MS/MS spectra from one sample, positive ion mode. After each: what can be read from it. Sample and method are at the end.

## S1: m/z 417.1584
91.0538; 6 | 117.0098; 11 | 133.1010; 7 C10H13+ | 147.0204; 11 C5H8O3P+ | 147.1168; 101 C11H15+ | 159.0204; 6 | 159.0802; 9 C11H11O+ | 161.1322; 14 C12H17+ | 163.0154; 8 | 165.0307; 12 | 189.1635; 17 C14H21+ | 210.9918; 8 C5H9O5P2+ | 215.0836; 7 | 215.1427; 30 C15H19O+ | 223.0517; 36 C11H12O3P+ (loss of C8H19O3P) | 229.0023; 165 C5H11O6P2+ (loss of C14H20) | 271.2054; 6 | 279.1143; 39 C15H20O3P+ (loss of C4H11O3P) | 305.0336; 36 C11H15O6P2+ (loss of C8H16) | 361.0960; 86 C15H23O6P2+ (loss of C4H8) | 417.1585; 999 C19H31O6P2+ precursor
-> [M+H]+ of C19H30O6P2; a weak lead is CC(C)(C)c1ccc(OP2OCC3(COP(O)OC3)CO2)c(C(C)(C)C)c1 or something close to it. (p = 0.51). Retention time: 6.6 min.
Ranked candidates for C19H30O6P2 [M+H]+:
  CC(C)(C)c1ccc(OP2OCC3(COP(O)OC3)CO2)c(C(C)(C)C)c1 0.35
  none of these 0.65

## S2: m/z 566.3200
97.0644; 13 | 104.1067; 39 | 146.9817; 546 C2H5NaO4P+ | 203.1792; 15 | 361.2733; 153 C23H37O3+ | 383.2553; 242 | 507.2475; 999 C25H41NaO7P+ (loss of C3H9N) | 566.3210; 207 C28H50NNaO7P+ precursor
-> Probably LPC 20:4, C28H50NO7P, as [M+Na]+. (p = 0.85). Retention time: 6.6 min.

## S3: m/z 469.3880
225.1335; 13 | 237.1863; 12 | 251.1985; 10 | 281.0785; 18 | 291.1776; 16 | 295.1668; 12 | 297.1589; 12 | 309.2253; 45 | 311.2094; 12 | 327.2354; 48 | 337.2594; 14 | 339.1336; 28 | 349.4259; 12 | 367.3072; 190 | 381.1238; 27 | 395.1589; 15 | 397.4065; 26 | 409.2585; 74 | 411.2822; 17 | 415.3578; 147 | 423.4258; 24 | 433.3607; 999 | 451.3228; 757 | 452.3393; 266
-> Ion formula probably C28H53O5+. This scan alone may not settle the call. Retention time: 7.4 min.

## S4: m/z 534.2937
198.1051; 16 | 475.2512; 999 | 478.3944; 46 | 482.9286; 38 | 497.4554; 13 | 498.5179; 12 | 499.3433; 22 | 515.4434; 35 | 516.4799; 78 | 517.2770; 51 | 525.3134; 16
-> Composition C24H50KNO7P+; not identified further. This scan alone may not settle the call. Some main peaks are unassigned, so the spectrum may be mixed. Retention time: 7.7 min.

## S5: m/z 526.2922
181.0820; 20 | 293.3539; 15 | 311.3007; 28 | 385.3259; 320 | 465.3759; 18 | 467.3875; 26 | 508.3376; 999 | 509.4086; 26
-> Ion formula probably C27H45NO7P+. This scan alone may not settle the call. Retention time: 6.7 min.

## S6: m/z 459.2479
146.9818; 237 C2H5NaO4P+ | 176.9924; 7 | 313.2736; 195 C19H37O3+ (loss of C2H4NaO4P) | 335.2554; 6 | 415.2218; 33 | 459.2479; 999 C21H41NaO7P+ precursor
-> [M+Na]+ of C21H41O7P; a weak lead is C=COP(=O)(O)OCC(O)COC(=O)CCCCCCCCCCCCCCC or something close to it. Class: Glycerophospholipids. (p = 0.51). Retention time: 7.5 min.
Ranked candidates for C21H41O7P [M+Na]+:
  C=COP(=O)(O)OCC(O)COC(=O)CCCCCCCCCCCCCCC 0.25
  CCCCCCCCCCCCCCCC(=O)OCC(O)COP1(=O)OCCO1 (in silico) 0.10
  none of these 0.65

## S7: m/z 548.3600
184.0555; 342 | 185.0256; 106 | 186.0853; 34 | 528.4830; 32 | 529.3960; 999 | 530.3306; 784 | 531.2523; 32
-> Composition C28H53NO7P+; not identified further. What was isolated is the M+2 isotope of that ion. Retention time: 7.4 min.

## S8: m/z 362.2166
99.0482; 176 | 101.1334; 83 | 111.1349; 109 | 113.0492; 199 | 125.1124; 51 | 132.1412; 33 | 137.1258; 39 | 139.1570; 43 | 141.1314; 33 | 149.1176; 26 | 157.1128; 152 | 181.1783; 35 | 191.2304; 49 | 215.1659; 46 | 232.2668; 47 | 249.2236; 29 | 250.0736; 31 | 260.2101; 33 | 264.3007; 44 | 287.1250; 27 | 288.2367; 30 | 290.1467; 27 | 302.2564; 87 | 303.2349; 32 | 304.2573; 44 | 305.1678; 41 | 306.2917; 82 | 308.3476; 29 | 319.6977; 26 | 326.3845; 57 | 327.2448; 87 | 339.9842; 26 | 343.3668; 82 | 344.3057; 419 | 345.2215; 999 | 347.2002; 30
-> Composition C17H32NO7+; not identified further. This scan alone may not settle the call. Retention time: 7.4 min.

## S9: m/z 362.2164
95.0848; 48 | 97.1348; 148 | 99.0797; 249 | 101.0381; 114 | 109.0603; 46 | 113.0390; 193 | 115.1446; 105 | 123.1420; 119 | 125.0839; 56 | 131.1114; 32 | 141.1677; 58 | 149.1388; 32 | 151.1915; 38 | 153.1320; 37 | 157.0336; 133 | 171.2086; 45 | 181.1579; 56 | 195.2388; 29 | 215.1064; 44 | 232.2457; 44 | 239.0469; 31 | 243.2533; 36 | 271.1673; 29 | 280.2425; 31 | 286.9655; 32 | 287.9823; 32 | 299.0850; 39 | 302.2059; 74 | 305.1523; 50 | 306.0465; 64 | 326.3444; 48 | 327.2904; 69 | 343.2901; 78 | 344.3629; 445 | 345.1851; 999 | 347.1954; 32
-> Composition C17H32NO7+; not identified further. This scan alone may not settle the call. Retention time: 6.6 min.

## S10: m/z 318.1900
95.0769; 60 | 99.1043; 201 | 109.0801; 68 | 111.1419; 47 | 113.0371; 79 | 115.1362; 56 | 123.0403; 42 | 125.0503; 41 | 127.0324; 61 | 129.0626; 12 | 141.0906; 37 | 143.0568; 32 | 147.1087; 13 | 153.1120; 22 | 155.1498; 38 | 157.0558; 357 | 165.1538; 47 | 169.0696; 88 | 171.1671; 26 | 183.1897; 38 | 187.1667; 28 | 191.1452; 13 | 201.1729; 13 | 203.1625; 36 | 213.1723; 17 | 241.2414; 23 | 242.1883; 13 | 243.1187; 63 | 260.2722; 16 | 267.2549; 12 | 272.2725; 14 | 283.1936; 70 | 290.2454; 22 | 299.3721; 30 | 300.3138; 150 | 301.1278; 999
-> Ion formula probably C15H28NO6+. This scan alone may not settle the call. Some main peaks are unassigned, so the spectrum may be mixed. Retention time: 7.2 min.

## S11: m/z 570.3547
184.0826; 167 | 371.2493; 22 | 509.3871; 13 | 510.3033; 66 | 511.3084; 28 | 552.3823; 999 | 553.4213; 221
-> Composition C30H53NO7P+; not identified further. This scan alone may not settle the call. Some main peaks are unassigned, so the spectrum may be mixed. Retention time: 7.3 min.

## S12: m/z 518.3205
104.1068; 23 | 146.9818; 999 C2H5NaO4P+ | 184.0732; 13 | 239.2371; 13 | 257.2472; 15 | 313.2737; 714 C19H37O3+ | 335.2554; 31 | 459.2481; 994 C21H41NaO7P+ (loss of C3H9N) | 518.3215; 219 C24H50NNaO7P+ precursor
-> Tentatively the lipid LPC 16:0 (C24H50NO7P, [M+Na]+). (p = 0.64). Retention time: 7.3 min.

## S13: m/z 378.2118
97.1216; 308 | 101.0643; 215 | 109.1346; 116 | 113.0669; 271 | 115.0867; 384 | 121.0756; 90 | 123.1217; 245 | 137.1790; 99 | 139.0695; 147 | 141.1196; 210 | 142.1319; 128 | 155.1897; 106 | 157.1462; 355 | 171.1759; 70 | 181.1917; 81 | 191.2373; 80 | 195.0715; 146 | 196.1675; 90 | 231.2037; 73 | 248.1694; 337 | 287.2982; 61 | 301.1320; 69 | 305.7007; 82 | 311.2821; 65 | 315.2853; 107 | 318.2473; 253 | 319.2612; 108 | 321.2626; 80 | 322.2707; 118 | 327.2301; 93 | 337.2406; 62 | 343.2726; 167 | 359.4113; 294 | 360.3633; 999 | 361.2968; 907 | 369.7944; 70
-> By mass alone: 121.0756 C7H9N2+, 115.0867 C5H11N2O+. No formula scored well. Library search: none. Retention time: 7.5 min.

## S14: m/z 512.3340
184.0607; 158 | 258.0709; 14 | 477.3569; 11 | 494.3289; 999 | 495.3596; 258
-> Ion formula probably C24H51NO8P+. This scan alone may not settle the call. Retention time: 6.7 min.

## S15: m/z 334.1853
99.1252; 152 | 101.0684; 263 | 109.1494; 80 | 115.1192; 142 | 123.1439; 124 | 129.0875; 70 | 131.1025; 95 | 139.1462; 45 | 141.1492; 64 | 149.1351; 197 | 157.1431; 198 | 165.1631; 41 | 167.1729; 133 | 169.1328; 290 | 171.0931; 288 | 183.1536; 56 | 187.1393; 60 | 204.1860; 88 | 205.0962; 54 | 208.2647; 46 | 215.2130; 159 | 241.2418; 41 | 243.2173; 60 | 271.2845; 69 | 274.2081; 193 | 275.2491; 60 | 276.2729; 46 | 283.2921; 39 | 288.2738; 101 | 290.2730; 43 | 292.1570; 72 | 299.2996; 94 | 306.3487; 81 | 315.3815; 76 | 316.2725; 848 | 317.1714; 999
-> Composition C15H28NO7+; not identified further. This scan alone may not settle the call. Retention time: 7.4 min.

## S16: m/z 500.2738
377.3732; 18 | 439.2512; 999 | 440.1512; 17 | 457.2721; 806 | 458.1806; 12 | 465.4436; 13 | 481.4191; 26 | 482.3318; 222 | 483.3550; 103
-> Composition C23H44NNaO7P+; not identified further. This scan alone may not settle the call. Retention time: 7.1 min.

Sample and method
Acquired on: LTQ Velos ETD
Study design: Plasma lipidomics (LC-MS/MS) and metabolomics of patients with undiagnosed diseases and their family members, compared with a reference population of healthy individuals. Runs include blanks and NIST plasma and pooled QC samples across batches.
Method: LC-MS/MS lipidomics, positive mode
Run type: pooled QC
Study: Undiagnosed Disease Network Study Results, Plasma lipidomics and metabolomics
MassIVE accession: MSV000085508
